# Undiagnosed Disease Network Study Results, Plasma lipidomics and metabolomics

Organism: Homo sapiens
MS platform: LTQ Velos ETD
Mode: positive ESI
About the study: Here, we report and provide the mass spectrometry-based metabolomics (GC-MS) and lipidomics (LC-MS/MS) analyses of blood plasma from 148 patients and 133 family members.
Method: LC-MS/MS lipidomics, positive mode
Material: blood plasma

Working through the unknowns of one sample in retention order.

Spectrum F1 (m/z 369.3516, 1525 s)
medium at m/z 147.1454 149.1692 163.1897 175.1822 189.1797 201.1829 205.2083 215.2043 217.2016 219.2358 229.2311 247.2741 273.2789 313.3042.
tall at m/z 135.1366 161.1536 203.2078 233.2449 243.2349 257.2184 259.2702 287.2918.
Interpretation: Ion formula C27H45+; adduct and structure open. A better scan would help confirm this. Some main peaks are unassigned, so the spectrum may be mixed.

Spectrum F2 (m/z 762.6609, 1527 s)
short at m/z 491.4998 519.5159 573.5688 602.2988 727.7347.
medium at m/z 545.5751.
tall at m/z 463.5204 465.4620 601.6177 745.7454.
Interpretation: Ion formula C47H88NO6+; adduct and structure open. A better scan would help confirm this.

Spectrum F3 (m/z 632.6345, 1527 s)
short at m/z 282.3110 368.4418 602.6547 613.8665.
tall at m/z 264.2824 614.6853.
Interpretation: Ion formula probably C42H82NO2+. A better scan would help confirm this. Some main peaks are unassigned, so the spectrum may be mixed.

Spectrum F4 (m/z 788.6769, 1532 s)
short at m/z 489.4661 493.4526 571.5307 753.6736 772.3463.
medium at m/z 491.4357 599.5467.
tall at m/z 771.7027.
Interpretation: Ion formula probably C49H90NO6+. A better scan would help confirm this. Some main peaks are unassigned, so the spectrum may be mixed.

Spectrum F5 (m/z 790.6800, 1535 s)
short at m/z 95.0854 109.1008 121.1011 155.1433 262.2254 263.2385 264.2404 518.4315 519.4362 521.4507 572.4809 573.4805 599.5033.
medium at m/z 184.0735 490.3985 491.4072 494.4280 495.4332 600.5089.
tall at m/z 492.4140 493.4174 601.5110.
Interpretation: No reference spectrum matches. No confident formula. Low-mass fragments fit 155.1433 C10H19O+, 121.1011 C9H13+, 109.1008 C8H13+, 95.0854 C7H11+.

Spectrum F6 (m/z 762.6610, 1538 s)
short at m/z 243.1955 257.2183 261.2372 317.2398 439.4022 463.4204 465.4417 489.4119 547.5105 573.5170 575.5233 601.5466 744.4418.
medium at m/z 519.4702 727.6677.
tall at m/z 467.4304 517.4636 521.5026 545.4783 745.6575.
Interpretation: Ion formula probably C47H88NO6+. Confidence 0.56.
Annotated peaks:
- 517.4636 = C34H61O3+
- 545.4783 = C32H65O6+
- 745.6575 = C47H87NO5+•

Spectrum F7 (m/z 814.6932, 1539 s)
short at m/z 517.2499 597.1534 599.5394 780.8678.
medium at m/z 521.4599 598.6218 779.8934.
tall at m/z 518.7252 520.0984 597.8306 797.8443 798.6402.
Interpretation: Ion formula probably C51H92NO6+. A better scan would help confirm this. Some main peaks are unassigned, so the spectrum may be mixed.

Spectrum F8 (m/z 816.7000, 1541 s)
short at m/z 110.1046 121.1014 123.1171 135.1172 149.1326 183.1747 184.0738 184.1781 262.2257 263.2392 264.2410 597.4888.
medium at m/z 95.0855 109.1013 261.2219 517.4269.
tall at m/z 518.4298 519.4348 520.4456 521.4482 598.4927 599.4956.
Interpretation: Ion formula probably C51H92NO6+. The selected precursor is its M+2 isotope peak.

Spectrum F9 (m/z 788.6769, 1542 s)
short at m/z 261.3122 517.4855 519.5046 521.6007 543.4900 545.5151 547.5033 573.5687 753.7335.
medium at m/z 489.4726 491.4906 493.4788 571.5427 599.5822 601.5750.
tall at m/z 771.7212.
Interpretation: Ion formula probably C49H90NO6+.

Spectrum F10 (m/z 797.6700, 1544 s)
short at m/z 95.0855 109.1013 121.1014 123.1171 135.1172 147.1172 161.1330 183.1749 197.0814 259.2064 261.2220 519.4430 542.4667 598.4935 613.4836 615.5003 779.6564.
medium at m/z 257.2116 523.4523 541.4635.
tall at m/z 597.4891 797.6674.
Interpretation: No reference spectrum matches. No confident formula. Low-mass fragments fit 161.1330 C12H17+, 147.1172 C11H15+, 135.1172 C10H15+, 123.1171 C9H15+, 121.1014 C9H13+, 109.1013 C8H13+, 95.0855 C7H11+.

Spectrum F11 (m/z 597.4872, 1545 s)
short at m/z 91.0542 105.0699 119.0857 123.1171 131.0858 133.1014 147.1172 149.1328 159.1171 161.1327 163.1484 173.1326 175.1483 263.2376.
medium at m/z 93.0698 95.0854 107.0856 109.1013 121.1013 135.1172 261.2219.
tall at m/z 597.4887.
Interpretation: Likely formula C39H66O5 ([M+H-H2O]+, ion C39H65O4+). Class: Glycerolipids. Confidence 0.88.
Annotated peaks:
- 91.0542 = C7H7+
- 93.0698 = C7H9+
- 95.0854 = C7H11+
- 105.0699 = C8H9+
- 107.0856 = C8H11+
- 109.1013 = C8H13+
- 119.0857 = C9H11+
- 121.1013 = C9H13+
- 123.1171 = C9H15+
- 131.0858 = C10H11+
- 133.1014 = C10H13+
- 135.1172 = C10H15+
- 147.1172 = C11H15+
- 149.1328 = C11H17+
- 159.1171 = C12H15+
- 161.1327 = C12H17+
- 163.1484 = C12H19+
- 173.1326 = C13H17+
- 175.1483 = C13H19+
- 261.2219 = C18H29O+
- 263.2376 = C18H31O+
- 597.4887 = C39H65O4+ (precursor)

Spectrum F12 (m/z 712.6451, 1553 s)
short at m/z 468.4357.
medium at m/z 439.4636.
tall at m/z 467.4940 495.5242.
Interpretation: Ion formula probably C43H86NO6+. A better scan would help confirm this.

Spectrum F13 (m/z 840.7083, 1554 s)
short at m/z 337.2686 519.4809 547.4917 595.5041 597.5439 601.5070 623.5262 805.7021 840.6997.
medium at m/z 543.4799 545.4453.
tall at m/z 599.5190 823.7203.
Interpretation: Ion formula C53H94NO6+; adduct and structure open. A better scan would help confirm this.

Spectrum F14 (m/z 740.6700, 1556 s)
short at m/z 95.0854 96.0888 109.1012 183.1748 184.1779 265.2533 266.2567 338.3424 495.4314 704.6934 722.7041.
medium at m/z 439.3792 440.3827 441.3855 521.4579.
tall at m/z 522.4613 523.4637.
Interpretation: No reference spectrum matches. No confident formula. Low-mass fragments fit 109.1012 C8H13+, 95.0854 C7H11+.

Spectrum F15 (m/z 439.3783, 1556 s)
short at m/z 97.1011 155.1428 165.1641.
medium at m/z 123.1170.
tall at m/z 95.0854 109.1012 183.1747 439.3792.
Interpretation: Ion formula probably C27H51O4+. Class: Glycerolipids. Confidence 0.80.
Annotated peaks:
- 95.0854 = C7H11+
- 97.1011 = C7H13+
- 109.1012 = C8H13+
- 123.1170 = C9H15+
- 165.1641 = C12H21+
- 183.1747 = C12H23O+
- 439.3792 = C27H51O4+ (precursor)

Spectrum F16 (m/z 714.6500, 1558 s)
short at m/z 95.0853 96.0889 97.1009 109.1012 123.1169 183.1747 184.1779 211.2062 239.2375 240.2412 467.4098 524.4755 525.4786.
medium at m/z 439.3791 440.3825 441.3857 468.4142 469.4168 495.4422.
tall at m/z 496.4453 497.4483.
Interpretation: Ion formula probably C43H86NO6+. The selected precursor is its M+2 isotope peak.

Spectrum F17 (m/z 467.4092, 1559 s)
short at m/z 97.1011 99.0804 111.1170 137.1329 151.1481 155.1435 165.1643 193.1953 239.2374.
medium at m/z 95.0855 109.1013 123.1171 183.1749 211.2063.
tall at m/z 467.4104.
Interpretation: Ion formula probably C29H55O4+. Class: Glycerolipids. Confidence 0.66.
Annotated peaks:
- 95.0855 = C7H11+
- 97.1011 = C7H13+
- 109.1013 = C8H13+
- 111.1170 = C8H15+
- 123.1171 = C9H15+
- 137.1329 = C10H17+
- 155.1435 = C10H19O+
- 165.1643 = C12H21+
- 183.1749 = C12H23O+
- 193.1953 = C14H25+
- 211.2063 = C14H27O+
- 467.4104 = C29H55O4+ (precursor)

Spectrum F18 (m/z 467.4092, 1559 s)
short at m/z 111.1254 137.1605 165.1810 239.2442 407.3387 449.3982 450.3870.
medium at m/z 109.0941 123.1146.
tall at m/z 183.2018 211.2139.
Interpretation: Ion formula probably C29H55O4+. A better scan would help confirm this.

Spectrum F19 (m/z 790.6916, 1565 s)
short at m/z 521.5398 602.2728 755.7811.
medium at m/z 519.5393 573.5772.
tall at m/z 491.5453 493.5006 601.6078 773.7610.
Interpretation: Ion formula probably C49H92NO6+.

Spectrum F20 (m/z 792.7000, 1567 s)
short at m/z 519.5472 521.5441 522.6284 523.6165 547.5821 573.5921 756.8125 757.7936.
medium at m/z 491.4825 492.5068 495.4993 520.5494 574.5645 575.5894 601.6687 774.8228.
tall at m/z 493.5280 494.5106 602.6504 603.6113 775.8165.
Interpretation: Ion formula probably C49H92NO6+. The selected precursor is its M+2 isotope peak.

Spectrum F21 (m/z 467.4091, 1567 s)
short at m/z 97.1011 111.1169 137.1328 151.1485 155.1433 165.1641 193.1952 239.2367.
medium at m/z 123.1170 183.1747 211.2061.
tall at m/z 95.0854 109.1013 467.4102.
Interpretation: Ion formula probably C29H55O4+. Class: Glycerolipids. Confidence 0.66.
Annotated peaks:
- 95.0854 = C7H11+
- 97.1011 = C7H13+
- 109.1013 = C8H13+
- 111.1169 = C8H15+
- 123.1170 = C9H15+
- 137.1328 = C10H17+
- 155.1433 = C10H19O+
- 165.1641 = C12H21+
- 183.1747 = C12H23O+
- 193.1952 = C14H25+
- 211.2061 = C14H27O+
- 467.4102 = C29H55O4+ (precursor)

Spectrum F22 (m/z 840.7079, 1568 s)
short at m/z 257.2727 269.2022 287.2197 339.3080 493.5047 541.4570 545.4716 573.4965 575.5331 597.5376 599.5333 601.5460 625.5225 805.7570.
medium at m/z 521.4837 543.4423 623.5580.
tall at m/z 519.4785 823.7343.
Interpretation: Ion formula probably C53H94NO6+.
